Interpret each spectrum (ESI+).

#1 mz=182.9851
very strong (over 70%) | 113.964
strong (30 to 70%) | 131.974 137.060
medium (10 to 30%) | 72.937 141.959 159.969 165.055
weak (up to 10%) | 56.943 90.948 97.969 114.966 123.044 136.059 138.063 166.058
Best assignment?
Likely inorganic or metal-containing ion. Estimated probability 0.80. tR 72 s.

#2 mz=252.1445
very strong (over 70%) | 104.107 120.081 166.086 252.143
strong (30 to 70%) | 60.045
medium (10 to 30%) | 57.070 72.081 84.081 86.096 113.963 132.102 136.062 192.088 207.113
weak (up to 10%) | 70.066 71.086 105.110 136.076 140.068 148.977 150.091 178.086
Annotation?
Neutral losses: C6H12O6 to 72.081. Tentative formulas, best first: C10H22NO6+ (score 0.54, explains 85%). If C10H22NO6+: fragments: 192.088 C7H14NO5+, 166.086 C9H12NO2+, 150.091 C9H12NO+, 71.086 C5H11+, 57.070 C4H9+. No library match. tR 56 s.

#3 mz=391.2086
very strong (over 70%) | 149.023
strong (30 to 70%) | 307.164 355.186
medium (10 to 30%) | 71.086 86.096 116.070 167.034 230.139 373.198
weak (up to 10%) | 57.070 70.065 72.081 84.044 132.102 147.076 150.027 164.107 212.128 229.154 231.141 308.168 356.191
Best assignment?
Best ion formula, uncertain: C17H31N2O8+. This spectrum alone may not be enough to confirm it. Estimated probability 0.62. tR 64 s.
Peak assignments: 373.198: C17H29N2O7+; 355.186: C17H27N2O6+; 307.164: C16H23N2O4+; 230.139: C11H20NO4+; 229.154: C11H21N2O3+; 212.128: C11H18NO3+; 167.034: C8H7O4+; 164.107: C10H14NO+; 149.023: C8H5O3+; 132.102: C6H14NO2+; 116.070: C5H10NO2+; 86.096: C5H12N+; 84.044: C4H6NO+; 71.086: C5H11+; 70.065: C4H8N+; 57.070: C4H9+

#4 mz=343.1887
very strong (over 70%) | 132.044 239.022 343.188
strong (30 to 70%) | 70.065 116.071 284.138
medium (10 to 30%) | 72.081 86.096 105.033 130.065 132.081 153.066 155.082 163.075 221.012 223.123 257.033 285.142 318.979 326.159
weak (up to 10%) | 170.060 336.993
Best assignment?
C17H23N6O2+; most likely C17H22N6O2 as [M+H]+. No structure assigned. This scan alone may not settle the call. Estimated probability 0.80. tR 58 s.
Chance of each structure for C17H22N6O2 [M+H]+: NC(N)=NCCCC1NC(=O)C(Cc2c[nH]c3ccccc23)NC1=O: 0.36; not listed: 0.64
Peak assignments: 343.188: precursor; 326.159: C17H20N5O2+; 284.138: C16H18N3O2+; 223.123: C15H15N2+; 170.060: C11H8NO+; 163.075: C10H11O2+; 155.082: C7H11N2O2+; 153.066: C7H9N2O2+; 132.081: C9H10N+; 132.044: C8H6NO+; 130.065: C9H8N+; 116.071: C5H10NO2+; 105.033: C7H5O+; 86.096: C5H12N+; 72.081: C4H10N+; 70.065: C4H8N+

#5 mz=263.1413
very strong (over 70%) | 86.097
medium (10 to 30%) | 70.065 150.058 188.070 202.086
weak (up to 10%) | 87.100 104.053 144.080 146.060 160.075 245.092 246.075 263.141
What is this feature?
[M+H]+ of C11H22N2O3S; probably Leu-met, CSCCC(NC(=O)C(N)CC(C)C)C(=O)O or a near isomer. Class: Carboxylic acids and derivatives. Estimated probability 0.74. tR 74 s.
Chance of each structure for C11H22N2O3S [M+H]+: Leu-met, CSCCC(NC(=O)C(N)CC(C)C)C(=O)O: 0.28; H-Ile-Met-OH, CCC(C)C(N)C(=O)NC(CCSC)C(=O)O: 0.06; not listed: 0.66
Peak assignments: 263.141: precursor; 150.058: C5H12NO2S+; 86.097: C5H12N+; 70.065: C4H8N+

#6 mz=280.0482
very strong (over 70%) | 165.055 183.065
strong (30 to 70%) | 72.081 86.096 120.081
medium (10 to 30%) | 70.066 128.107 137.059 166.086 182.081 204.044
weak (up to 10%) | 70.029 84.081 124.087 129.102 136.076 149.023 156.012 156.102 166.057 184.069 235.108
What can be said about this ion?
Best ion formula, uncertain: C9H14NO7S+. Estimated probability 0.82. tR 72 s.
Peak assignments: 183.065: C9H11O4+; 182.081: C9H12NO3+; 156.102: C8H14NO2+; 156.012: C6H6NO2S+; 149.023: C8H5O3+; 137.059: C8H9O2+

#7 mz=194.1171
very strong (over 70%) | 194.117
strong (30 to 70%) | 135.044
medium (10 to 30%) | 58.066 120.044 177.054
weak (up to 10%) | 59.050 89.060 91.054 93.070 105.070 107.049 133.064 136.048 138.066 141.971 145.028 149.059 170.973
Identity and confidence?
Best ion formula, uncertain: C11H16NO2+. Estimated probability 0.79. tR 69 s.
Chance of each structure for C11H16NO2 [M]+: (4-carboxyphenyl)methyl-trimethylazanium, C[N+](C)(C)Cc1ccc(C(=O)O)cc1: 0.16; not listed: 0.84
Peak assignments: 194.117: precursor; 149.059: C9H9O2+; 135.044: C8H7O2+; 120.044: C7H6NO+; 107.049: C7H7O+; 105.070: C8H9+; 59.050: C3H7O+; 58.066: C3H8N+

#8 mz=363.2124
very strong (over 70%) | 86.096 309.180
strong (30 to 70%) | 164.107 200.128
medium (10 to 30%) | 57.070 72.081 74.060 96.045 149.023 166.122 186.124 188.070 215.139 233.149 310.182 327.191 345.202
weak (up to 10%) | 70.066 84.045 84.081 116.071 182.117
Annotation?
Best ion formula, uncertain: C16H31N2O7+. This scan alone may not settle the call. Estimated probability 0.69. tR 58 s.
Peak assignments: 345.202: C16H29N2O6+; 327.191: C16H27N2O5+; 309.180: C16H25N2O4+; 233.149: C10H21N2O4+; 215.139: C10H19N2O3+; 200.128: C10H18NO3+; 188.070: C11H10NO2+; 182.117: C10H16NO2+; 166.122: C10H16NO+; 164.107: C10H14NO+; 149.023: C8H5O3+; 116.071: C5H10NO2+; 96.045: C5H6NO+; 86.096: C5H12N+; 84.081: C5H10N+; 84.045: C4H6NO+; 74.060: C3H8NO+; 72.081: C4H10N+; 70.066: C4H8N+; 57.070: C4H9+

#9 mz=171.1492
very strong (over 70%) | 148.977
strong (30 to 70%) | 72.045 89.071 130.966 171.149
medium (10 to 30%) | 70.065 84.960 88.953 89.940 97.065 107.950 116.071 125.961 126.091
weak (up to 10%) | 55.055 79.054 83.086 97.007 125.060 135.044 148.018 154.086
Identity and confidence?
Best ion formula, uncertain: C9H19N2O+. Some main peaks are unassigned, so the spectrum may be mixed. tR 69 s.

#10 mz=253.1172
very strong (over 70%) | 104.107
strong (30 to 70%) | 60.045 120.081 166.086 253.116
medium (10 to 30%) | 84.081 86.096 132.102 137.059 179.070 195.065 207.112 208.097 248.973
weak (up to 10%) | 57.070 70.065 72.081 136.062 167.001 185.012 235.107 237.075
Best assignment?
The ion is C12H17N2O4+. Class: Carboxylic acids and derivatives. Estimated probability 1.00. tR 57 s.
Peak assignments: 253.116: precursor; 235.107: C12H15N2O3+; 208.097: C11H14NO3+; 207.112: C11H15N2O2+; 195.065: C10H11O4+; 179.070: C10H11O3+; 166.086: C9H12NO2+; 137.059: C8H9O2+; 132.102: C6H14NO2+; 120.081: C8H10N+; 86.096: C5H12N+; 84.081: C5H10N+; 72.081: C4H10N+; 70.065: C4H8N+; 60.045: C2H6NO+; 57.070: C4H9+

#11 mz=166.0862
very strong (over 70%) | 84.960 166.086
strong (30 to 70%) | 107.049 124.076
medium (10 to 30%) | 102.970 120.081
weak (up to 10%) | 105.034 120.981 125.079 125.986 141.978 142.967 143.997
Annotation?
The ion is C9H12NO2+. May be an in-source fragment. tR 58 s.

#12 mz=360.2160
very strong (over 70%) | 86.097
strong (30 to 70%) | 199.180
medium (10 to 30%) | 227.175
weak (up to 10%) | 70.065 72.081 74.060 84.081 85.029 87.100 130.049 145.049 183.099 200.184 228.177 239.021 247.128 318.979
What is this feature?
C16H30N3O6+; most likely C16H29N3O6 as [M+H]+. No structure assigned. Estimated probability 0.97. tR 62 s.
Chance of each structure for C16H29N3O6 [M+H]+: Ile-Ile-Asp, CCC(C)C(N)C(=O)NC(C(=O)NC(CC(=O)O)C(=O)O)C(C)CC: 0.11; Ile-Leu-Asp, CCC(C)C(N)C(=O)NC(CC(C)C)C(=O)NC(CC(=O)O)C(=O)O: 0.09; Leu-Ile-Asp, CCC(C)C(NC(=O)C(N)CC(C)C)C(=O)NC(CC(=O)O)C(=O)O: 0.08; Leu-Leu-Asp, CC(C)CC(N)C(=O)NC(CC(C)C)C(=O)NC(CC(=O)O)C(=O)O: 0.06; not listed: 0.66
Peak assignments: 247.128: C10H19N2O5+; 227.175: C12H23N2O2+; 199.180: C11H23N2O+; 183.099: C5H15N2O5+; 86.097: C5H12N+; 85.029: C4H5O2+; 72.081: C4H10N+

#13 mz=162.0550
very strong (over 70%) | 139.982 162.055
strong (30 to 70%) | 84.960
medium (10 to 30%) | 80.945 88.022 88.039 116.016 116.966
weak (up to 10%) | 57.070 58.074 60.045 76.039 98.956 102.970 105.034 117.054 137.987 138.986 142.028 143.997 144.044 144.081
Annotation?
Likely magnesium adduct ion: MgC3H12N3OS+. Estimated probability 0.56. tR 72 s.

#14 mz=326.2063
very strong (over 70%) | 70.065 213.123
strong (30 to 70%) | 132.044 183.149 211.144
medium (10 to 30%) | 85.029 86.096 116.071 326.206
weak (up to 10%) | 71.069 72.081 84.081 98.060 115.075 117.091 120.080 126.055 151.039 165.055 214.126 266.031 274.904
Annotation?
[M+H]+ of C16H27N3O4; a weak lead is Ile-Pro-Pro, CCC(C)C(N)C(=O)N1CCCC1C(=O)N1CCCC1C(=O)O or something close to it. Class: Polypeptides. Estimated probability 0.55. tR 65 s.
Chance of each structure for C16H27N3O4 [M+H]+: Ile-Pro-Pro, CCC(C)C(N)C(=O)N1CCCC1C(=O)N1CCCC1C(=O)O: 0.55; Leu-Pro-Pro, CC(C)CC(N)C(=O)N1CCCC1C(=O)N1CCCC1C(=O)O: 0.13; not listed: 0.32
Peak assignments: 326.206: precursor; 213.123: C10H17N2O3+; 211.144: C11H19N2O2+; 183.149: C10H19N2O+; 165.055: C9H9O3+; 132.044: C8H6NO+; 120.080: C8H10N+; 117.091: C6H13O2+; 116.071: C5H10NO2+; 86.096: C5H12N+; 85.029: C4H5O2+; 84.081: C5H10N+; 70.065: C4H8N+

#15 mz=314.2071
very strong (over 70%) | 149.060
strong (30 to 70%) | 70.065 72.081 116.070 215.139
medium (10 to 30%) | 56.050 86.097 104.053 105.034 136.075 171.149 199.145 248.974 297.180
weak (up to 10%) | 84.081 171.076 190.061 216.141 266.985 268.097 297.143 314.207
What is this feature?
[M+H]+ of C15H27N3O4; a weak lead is Val-Val-Pro, CC(C)C(N)C(=O)NC(C(=O)N1CCCC1C(=O)O)C(C)C or something close to it. Estimated probability 0.62. tR 56 s.
Chance of each structure for C15H27N3O4 [M+H]+: Val-Val-Pro, CC(C)C(N)C(=O)NC(C(=O)N1CCCC1C(=O)O)C(C)C: 0.62; not listed: 0.38
Peak assignments: 314.207: precursor; 297.180: C15H25N2O4+; 215.139: C10H19N2O3+; 199.145: C10H19N2O2+; 171.149: C9H19N2O+; 171.076: C7H11N2O3+; 149.060: C9H9O2+; 136.075: C8H10NO+; 116.070: C5H10NO2+; 105.034: C7H5O+; 86.097: C5H12N+; 84.081: C5H10N+; 72.081: C4H10N+; 70.065: C4H8N+; 56.050: C3H6N+

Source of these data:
Source: Mus musculus
Mass spectrometer: Q Exactive
Method: C18 UHPLC, Q Exactive, positive mode
Material: feces
Strain: C57BL/6N
Study: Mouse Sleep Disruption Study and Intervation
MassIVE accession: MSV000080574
